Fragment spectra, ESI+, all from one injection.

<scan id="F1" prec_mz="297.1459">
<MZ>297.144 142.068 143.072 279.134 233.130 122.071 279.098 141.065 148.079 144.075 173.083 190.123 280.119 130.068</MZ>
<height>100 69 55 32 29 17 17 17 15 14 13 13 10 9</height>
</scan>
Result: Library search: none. No confident formula. Mass differences fit NH3 to 280.119, CH2O2 + H2O to 233.130. Small ions: 173.083 C9H9N4+, 122.071 C6H8N3+. Retention time: 2.7 min.

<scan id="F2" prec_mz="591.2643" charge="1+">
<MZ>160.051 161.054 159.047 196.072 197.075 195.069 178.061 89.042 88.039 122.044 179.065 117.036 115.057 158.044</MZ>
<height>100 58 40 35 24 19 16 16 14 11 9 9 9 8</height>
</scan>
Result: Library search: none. No confident formula. Retention time: 2.8 min.

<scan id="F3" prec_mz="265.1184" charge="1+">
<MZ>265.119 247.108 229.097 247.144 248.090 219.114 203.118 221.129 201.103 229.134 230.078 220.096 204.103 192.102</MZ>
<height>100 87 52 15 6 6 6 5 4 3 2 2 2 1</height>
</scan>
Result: C13H17N2O4+; most likely C13H16N2O4 as [M+H]+. No structure assigned. Retention time: 2.8 min.
Annotated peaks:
- 203.118 = C12H15N2O+ (loss of CH2O3)
- 219.114 = C12H15N2O2+ (loss of CH2O2)
- 221.129 = C12H17N2O2+ (loss of CO2)
- 229.097 = C13H13N2O2+ (loss of 2 H2O)
- 247.108 = C13H15N2O3+ (loss of H2O)
- 265.119 = precursor

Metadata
Source given for the study: environmental samples
Acquired on: Q Exactive
This injection: setting: dark incubation experiment; extract: PPL solid-phase extraction, methanol eluate; material: seawater dissolved organic matter extract
Title: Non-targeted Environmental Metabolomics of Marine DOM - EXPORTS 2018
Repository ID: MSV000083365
